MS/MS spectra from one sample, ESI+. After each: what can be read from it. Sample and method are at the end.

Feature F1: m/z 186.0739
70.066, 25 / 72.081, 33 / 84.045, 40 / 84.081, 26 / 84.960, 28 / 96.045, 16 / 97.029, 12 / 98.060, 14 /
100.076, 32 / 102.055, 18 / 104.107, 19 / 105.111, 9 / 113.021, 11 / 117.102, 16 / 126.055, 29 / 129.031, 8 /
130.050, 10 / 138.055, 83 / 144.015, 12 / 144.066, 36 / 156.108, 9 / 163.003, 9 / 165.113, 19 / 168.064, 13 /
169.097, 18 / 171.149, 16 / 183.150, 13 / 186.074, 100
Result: Neutral losses: H2O to 168.064. Low-mass fragments fit 144.066 C6H10NO3+, 130.050 C5H8NO3+, 102.055 C4H8NO2+, 100.076 C5H10NO+, 84.081 C5H10N+, 72.081 C4H10N+, 70.066 C4H8N+. No confident formula. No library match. Observed at 0.2 min.

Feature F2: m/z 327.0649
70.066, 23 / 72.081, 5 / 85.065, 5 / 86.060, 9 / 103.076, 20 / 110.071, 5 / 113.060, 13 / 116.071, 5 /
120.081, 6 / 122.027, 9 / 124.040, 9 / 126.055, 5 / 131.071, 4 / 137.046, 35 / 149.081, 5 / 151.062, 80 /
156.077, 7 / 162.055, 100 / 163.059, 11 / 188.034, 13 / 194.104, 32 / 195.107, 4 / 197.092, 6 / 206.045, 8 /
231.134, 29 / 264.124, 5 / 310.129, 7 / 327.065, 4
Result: Low-mass fragments fit 137.046 C5H5N4O+, 126.055 C6H8NO2+, 124.040 C6H6NO2+, 120.081 C8H10N+, 116.071 C5H10NO2+, 113.060 C6H9O2+, 103.076 C5H11O2+, 86.060 C4H8NO+, 70.066 C4H8N+. No confident formula. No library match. Observed at 0.4 min.

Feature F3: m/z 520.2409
70.066, 11 C4H8N+ / 84.045, 10 C4H6NO+ / 85.029, 17 C4H5O2+ / 91.039, 4 / 97.029, 7 C5H5O2+ / 116.071, 100 C5H10NO2+ / 117.074, 5 / 120.081, 7 C8H10N+ /
127.039, 15 C6H7O3+ / 129.066, 15 C5H9N2O2+ / 145.050, 12 C6H9O4+ / 149.075, 4 / 162.055, 4 / 163.060, 5 C6H11O5+ / 212.103, 5 C9H14N3O3+ / 227.103, 4 /
240.098, 11 C10H14N3O4+ / 355.162, 4 C15H23N4O6+ (C9H11NO2 lost)
Result: C24H34N5O8+; most likely C24H33N5O8 as [M+H]+. No structure assigned. Observed at 0.5 min.

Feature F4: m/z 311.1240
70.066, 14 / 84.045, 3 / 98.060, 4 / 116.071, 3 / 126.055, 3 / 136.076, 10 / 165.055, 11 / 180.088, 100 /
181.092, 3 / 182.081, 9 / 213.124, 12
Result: [M+H]+ of C14H18N2O6, probably Glutamyltyrosine, NC(CCC(=O)NC(Cc1ccc(O)cc1)C(=O)O)C(=O)O. Observed at 0.6 min.

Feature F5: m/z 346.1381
70.065, 9 C4H8N+ / 72.081, 17 C4H10N+ / 84.081, 6 C5H10N+ / 85.029, 4 C4H5O2+ / 86.097, 22 C5H12N+ / 105.034, 5 C7H5O+ / 112.051, 30 C4H6N3O+ / 113.054, 7 /
122.027, 12 / 122.060, 8 C7H8NO+ / 123.044, 5 C7H7O2+ / 125.060, 6 C7H9O2+ / 130.050, 4 C5H8NO3+ / 149.060, 23 C9H9O2+ (C6H12N3NaO3 lost) / 151.039, 6 C8H7O3+ (C7H14N3NaO2 lost) / 155.070, 9 C8H11O3+ (C7H10N3NaO2 lost) /
169.050, 22 C8H9O4+ (C7H12N3NaO lost) / 183.066, 32 C9H11O4+ (C6H10N3NaO lost) / 185.165, 5 / 190.061, 8 C9H8N3O2+ (C6H13NaO3 lost) / 191.065, 4 C4H12N2NaO5+ (C11H9N lost) / 201.123, 11 C9H17N2O3+ (C6H4NNaO2 lost) / 225.076, 50 C11H13O5+ (C4H8N3Na lost) / 231.074, 38 C10H12N2NaO3+ (C5H9NO2 lost) /
249.085, 47 C10H14N2NaO4+ (C5H7NO lost) / 250.089, 6 / 281.150, 15 C14H21N2O4+ (CNNaO lost) / 346.138, 100 C15H21N3NaO5+ (precursor)
Result: C15H21N3NaO5+; most likely C15H21N3O5 as [M+Na]+. No structure assigned. Another ion of the same compound would help confirm this. Observed at 0.7 min.

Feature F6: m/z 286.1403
70.066, 16 C4H8N+ / 72.081, 28 C4H10N+ / 76.040, 8 C2H6NO2+ / 84.045, 9 C4H6NO+ / 84.081, 4 / 86.097, 5 C5H12N+ / 98.060, 4 / 138.092, 4 /
144.081, 6 C10H10N+ (C2H10N2O5 lost) / 146.060, 31 C9H8NO+ (C3H12N2O4 lost) / 147.064, 14 / 159.092, 5 C10H11N2+ (C2H9NO5 lost) / 170.081, 7 C8H12NO3+ (C4H8N2O2 lost) / 181.050, 6 C9H9O4+ (C3H11N3O lost) / 183.113, 67 C9H15N2O2+ (C3H5NO3 lost) / 184.116, 8 /
188.071, 100 C11H10NO2+ (CH10N2O3 lost) / 189.074, 58 / 205.097, 15 C11H13N2O2+ (CH7NO3 lost) / 206.101, 11 / 208.883, 11 / 211.108, 11 C10H15N2O3+ (C2H5NO2 lost) / 226.894, 5 / 236.878, 6 /
240.098, 4 C10H14N3O4+ (C2H6O lost) / 241.064, 5 / 259.075, 8 / 264.873, 7
Result: Best ion formula, uncertain: C12H20N3O5+. Observed at 0.7 min.

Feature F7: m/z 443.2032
70.066, 15 C4H8N+ / 72.081, 16 C4H10N+ / 81.034, 7 C5H5O+ / 84.081, 5 C5H10N+ / 85.029, 6 C4H5O2+ / 86.097, 9 C5H12N+ / 91.891, 6 / 96.045, 9 C5H6NO+ /
97.029, 9 C5H5O2+ / 99.044, 12 C5H7O2+ / 107.049, 4 C7H7O+ / 109.029, 59 C6H5O2+ / 116.071, 14 C5H10NO2+ / 127.039, 18 C6H7O3+ / 136.076, 15 C8H10NO+ / 145.050, 13 C6H9O4+ /
150.092, 22 C9H12NO+ / 180.088, 100 / 187.061, 6 C8H11O5+ / 196.097, 11 C10H14NO3+ / 205.071, 14 C8H13O6+ / 214.087, 4 C13H12NO2+ / 260.092, 6 / 280.119, 5 C14H18NO5+ (C6H13NO4 lost) /
281.150, 6 C14H21N2O4+ (C6H10O5 lost) / 359.161, 43 C19H23N2O5+ (CH8O4 lost) / 360.164, 9 / 407.182, 9 C20H27N2O7+ (2 H2O lost)
Result: Best ion formula, uncertain: C20H31N2O9+. Observed at 0.7 min.

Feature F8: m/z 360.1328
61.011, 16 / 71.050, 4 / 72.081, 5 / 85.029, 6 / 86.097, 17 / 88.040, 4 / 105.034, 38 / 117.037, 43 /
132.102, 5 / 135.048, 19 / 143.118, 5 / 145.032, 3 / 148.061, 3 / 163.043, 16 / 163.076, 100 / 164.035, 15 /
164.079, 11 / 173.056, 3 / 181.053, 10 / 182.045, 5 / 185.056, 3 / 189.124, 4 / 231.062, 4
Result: Candidate ion formulas, none certain: C12H26NO9S+ 0.53. Assuming C12H26NO9S+: fragment formulas: 182.045 C8H8NO4+, 181.053 C6H13O4S+, 164.035 C8H6NO3+, 163.076 C10H11O2+, 163.043 C6H11O3S+, 135.048 C5H11O2S+, 117.037 C5H9OS+, 105.034 C7H5O+, 85.029 C4H5O2+, 61.011 C2H5S+. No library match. Observed at 0.8 min.

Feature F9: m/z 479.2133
58.958, 3 / 70.066, 8 C4H8N+ / 72.081, 11 C4H10N+ / 84.045, 4 C4H6NO+ / 86.097, 5 C5H12N+ / 91.891, 7 / 100.975, 4 / 130.093, 5 /
135.034, 4 / 152.032, 5 C5H7NNaO3+ / 251.101, 100 C10H16N2NaO4+ / 251.137, 18 C11H20N2NaO3+ / 252.104, 13 / 291.245, 5 / 313.205, 5 / 318.072, 5 /
426.028, 5 / 474.092, 6 / 474.793, 5
Result: Best ion formula, uncertain: C20H32N4NaO8+. Another ion of the same compound would help confirm this. Observed at 1.0 min.

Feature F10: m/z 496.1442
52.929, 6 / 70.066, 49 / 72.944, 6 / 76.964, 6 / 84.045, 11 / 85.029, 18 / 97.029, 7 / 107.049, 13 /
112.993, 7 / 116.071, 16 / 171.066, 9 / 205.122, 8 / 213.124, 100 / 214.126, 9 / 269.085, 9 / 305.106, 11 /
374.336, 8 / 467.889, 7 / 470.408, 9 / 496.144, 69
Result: Low-mass fragments fit 171.066 C8H11O4+, 116.071 C5H10NO2+, 107.049 C7H7O+, 97.029 C5H5O2+, 85.029 C4H5O2+, 84.045 C4H6NO+, 70.066 C4H8N+. No confident formula. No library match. Observed at 1.2 min.

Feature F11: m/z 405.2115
66.029, 5 / 70.066, 27 C4H8N+ / 72.081, 6 C4H10N+ / 84.081, 8 C5H10N+ / 85.029, 10 C4H5O2+ / 86.097, 14 C5H12N+ / 98.060, 18 C5H8NO+ / 116.071, 12 C5H10NO2+ /
121.029, 6 C7H5O2+ / 126.055, 14 C6H8NO2+ / 138.863, 5 / 153.115, 5 / 163.193, 4 / 213.124, 34 C10H17N2O3+ (C8H13N2NaO2 lost) / 227.035, 4 / 310.177, 12 C15H24N3O4+ (C3H6NNaO lost) /
368.095, 5 / 375.200, 12 C17H28N4NaO4+ (CH2O lost) / 405.212, 100 C18H30N4NaO5+ (precursor)
Result: C18H30N4NaO5+; most likely C18H30N4O5 as [M+Na]+. No structure assigned. Another ion of the same compound would help confirm this. Observed at 1.2 min.

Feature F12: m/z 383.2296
67.055, 18 C5H7+ / 70.066, 21 C4H8N+ / 73.029, 11 C3H5O2+ / 85.029, 16 C4H5O2+ / 85.065, 20 C5H9O+ / 90.977, 9 / 91.891, 12 / 97.036, 7 /
112.076, 10 C6H10NO+ / 113.060, 62 C6H9O2+ / 126.055, 9 C6H8NO2+ / 127.087, 8 C6H11N2O+ / 141.018, 10 C6H5O4+ / 149.196, 7 / 152.071, 8 C8H10NO2+ / 162.055, 94 C9H8NO2+ /
184.797, 9 / 202.847, 9 / 204.087, 9 C8H14NO5+ (C10H17N3 lost) / 208.061, 100 C10H10NO4+ (C8H21N3O lost) / 209.064, 8 / 233.986, 11 / 253.166, 59 C12H21N4O2+ (C6H10O3 lost) / 254.151, 21 C12H20N3O3+ (C6H11NO2 lost) /
254.170, 10 / 271.176, 38 C12H23N4O3+ (C6H8O2 lost) / 286.071, 10 / 383.229, 11 C18H31N4O5+ (precursor)
Result: C18H31N4O5+; most likely C18H30N4O5 as [M+H]+. No structure assigned. Observed at 1.3 min.

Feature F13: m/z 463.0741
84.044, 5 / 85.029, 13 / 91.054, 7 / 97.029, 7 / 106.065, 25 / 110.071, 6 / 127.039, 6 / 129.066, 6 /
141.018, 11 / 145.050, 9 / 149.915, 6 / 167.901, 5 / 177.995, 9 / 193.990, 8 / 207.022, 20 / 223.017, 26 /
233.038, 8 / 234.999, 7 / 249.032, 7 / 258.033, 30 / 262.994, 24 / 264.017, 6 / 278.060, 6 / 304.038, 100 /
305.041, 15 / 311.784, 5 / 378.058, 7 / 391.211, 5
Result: Low-mass fragments fit 145.050 C6H9O4+, 141.018 C6H5O4+, 129.066 C5H9N2O2+, 127.039 C6H7O3+, 110.071 C5H8N3+, 106.065 C7H8N+, 97.029 C5H5O2+, 91.054 C7H7+, 85.029 C4H5O2+, 84.044 C4H6NO+. No confident formula. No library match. Observed at 1.5 min.

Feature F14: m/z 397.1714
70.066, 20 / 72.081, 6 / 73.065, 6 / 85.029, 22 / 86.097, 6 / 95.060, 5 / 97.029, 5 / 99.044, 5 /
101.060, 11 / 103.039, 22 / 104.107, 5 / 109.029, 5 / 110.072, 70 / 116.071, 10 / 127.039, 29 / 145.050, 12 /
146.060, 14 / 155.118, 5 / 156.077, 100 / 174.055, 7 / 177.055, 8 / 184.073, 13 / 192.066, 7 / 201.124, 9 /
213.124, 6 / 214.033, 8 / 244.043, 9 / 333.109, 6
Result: Low-mass fragments fit 156.077 C6H10N3O2+, 155.118 C8H15N2O+, 145.050 C6H9O4+, 127.039 C6H7O3+, 116.071 C5H10NO2+, 110.072 C5H8N3+, 109.029 C6H5O2+, 103.039 C4H7O3+, 101.060 C5H9O2+, 95.060 C5H7N2+, 86.097 C5H12N+, 85.029 C4H5O2+, 73.065 C4H9O+, 72.081 C4H10N+, 70.066 C4H8N+. No confident formula. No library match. Observed at 2.0 min.

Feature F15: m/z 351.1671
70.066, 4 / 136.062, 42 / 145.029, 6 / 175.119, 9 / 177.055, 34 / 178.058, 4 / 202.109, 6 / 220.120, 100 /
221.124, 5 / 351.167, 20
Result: C16H23N4O5+; most likely C16H22N4O5 as [M+H]+. No structure assigned. Observed at 2.0 min.

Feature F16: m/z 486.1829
70.066, 19 / 72.081, 6 / 81.034, 5 C5H5O+ / 84.045, 7 / 84.081, 5 / 85.029, 10 C4H5O2+ / 86.097, 19 / 97.029, 25 C5H5O2+ /
99.044, 22 C5H7O2+ / 101.071, 4 / 106.065, 5 / 109.029, 100 C6H5O2+ / 110.032, 6 / 116.071, 14 / 127.039, 36 C6H7O3+ / 129.066, 4 /
129.091, 4 C7H13O2+ / 130.065, 18 / 136.076, 11 / 145.050, 28 C6H9O4+ / 146.060, 5 / 162.055, 6 C9H8NO2+ / 176.071, 4 C10H10NO2+ / 205.071, 36 C8H13O6+ /
213.124, 5 / 227.067, 4 / 229.155, 6 / 239.114, 4 C9H19O7+
Result: C18H32NO14+; most likely C18H28O14 as [M+NH4]+. No structure assigned. Observed at 2.0 min.
Chance of each structure for C18H28O14 [M+NH4]+: CC(=O)OCC1OC(OC2(COC(C)=O)OC(CO)C(O)C2O)C(O)C(OC(C)=O)C1O, p=10% | CC(=O)OCC1OC(OC2C(COC(C)=O)OC(O)C(OC(C)=O)C2O)C(O)C(O)C1O, p=7% | CC(=O)OCC1OC(OC2C(COC(C)=O)OC(OC(C)=O)C(O)C2O)C(O)C(O)C1O, p=7% | CC(=O)OCC1OC(OC2(CO)OC(COC(C)=O)C(OC(C)=O)C2O)C(O)C(O)C1O, p=6% | CC(=O)OCC1OC(OCC2OC(OC(C)=O)C(OC(C)=O)C(O)C2O)C(O)C(O)C1O, p=6% | none of these, p=64%

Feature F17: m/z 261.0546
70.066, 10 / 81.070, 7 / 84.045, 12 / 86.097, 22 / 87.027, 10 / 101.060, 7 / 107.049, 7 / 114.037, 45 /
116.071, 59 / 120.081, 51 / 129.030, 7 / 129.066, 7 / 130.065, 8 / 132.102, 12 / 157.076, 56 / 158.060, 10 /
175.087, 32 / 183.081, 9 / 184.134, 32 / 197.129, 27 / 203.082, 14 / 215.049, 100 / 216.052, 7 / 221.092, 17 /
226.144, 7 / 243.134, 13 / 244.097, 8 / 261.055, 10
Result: Neutral losses: CH2O2 to 215.049. Low-mass fragments fit 157.076 C10H9N2+, 130.065 C9H8N+, 129.066 C5H9N2O2+, 120.081 C8H10N+, 116.071 C5H10NO2+, 107.049 C7H7O+, 101.060 C5H9O2+, 86.097 C5H12N+, 84.045 C4H6NO+, 81.070 C6H9+, 70.066 C4H8N+. No confident formula. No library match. Observed at 2.1 min.

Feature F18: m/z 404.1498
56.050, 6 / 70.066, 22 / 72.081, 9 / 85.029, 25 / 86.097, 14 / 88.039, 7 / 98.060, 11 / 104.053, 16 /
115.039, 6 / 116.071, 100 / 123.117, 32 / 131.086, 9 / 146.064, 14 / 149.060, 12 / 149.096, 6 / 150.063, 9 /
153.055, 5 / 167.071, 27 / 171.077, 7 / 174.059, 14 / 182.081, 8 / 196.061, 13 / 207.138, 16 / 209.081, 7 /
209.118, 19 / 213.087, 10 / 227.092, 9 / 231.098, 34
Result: Low-mass fragments fit 171.077 C7H11N2O3+, 153.055 C8H9O3+, 149.096 C10H13O+, 131.086 C10H11+, 123.117 C9H15+, 116.071 C5H10NO2+, 115.039 C5H7O3+, 98.060 C5H8NO+, 88.039 C3H6NO2+, 86.097 C5H12N+, 85.029 C4H5O2+, 72.081 C4H10N+, 70.066 C4H8N+, 56.050 C3H6N+. Candidate ion formulas, none certain: C16H26N3O7S+ 0.13. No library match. Observed at 2.2 min.

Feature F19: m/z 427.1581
70.066, 14 C4H8N+ / 72.081, 24 C4H10N+ / 74.060, 4 C3H8NO+ / 86.097, 7 C5H12N+ / 116.071, 15 C5H10NO2+ / 150.078, 100 C6H8N5+ / 151.081, 6 / 164.071, 3 /
187.108, 6 C8H15N2O3+ / 197.092, 6 C9H13N2O3+ / 215.103, 8 C9H15N2O4+ / 215.140, 3 / 295.115, 21 C11H15N6O4+ (C5H8O4 lost) / 296.161, 4
Result: Tentatively CC(O)C(NC(=O)N(C)c1ncnc2c1ncn2C1OC(CO)C(O)C1O)C(=O)O (C16H22N6O8, [M+H]+). Likely class: Purine nucleosides. Observed at 2.2 min.
Chance of each structure for C16H22N6O8 [M+H]+: CC(O)C(NC(=O)N(C)c1ncnc2c1ncn2C1OC(CO)C(O)C1O)C(=O)O, p=61% | CN(C(=O)NC1OCC(O)C1O)c1ncnc2c1ncn2C1OC(CO)C(O)C1O, p=4% | CC(O)C(NC(=O)N(C)c1ncnc2c1ncn2C1(CO)OCC(O)C1O)C(=O)O, p=3% | none of these, p=32%

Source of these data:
Organism: Mus musculus
Instrument: Q Exactive
Sample: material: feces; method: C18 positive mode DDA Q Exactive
Study: Maternal Infant Mouse Antibiotics
MassIVE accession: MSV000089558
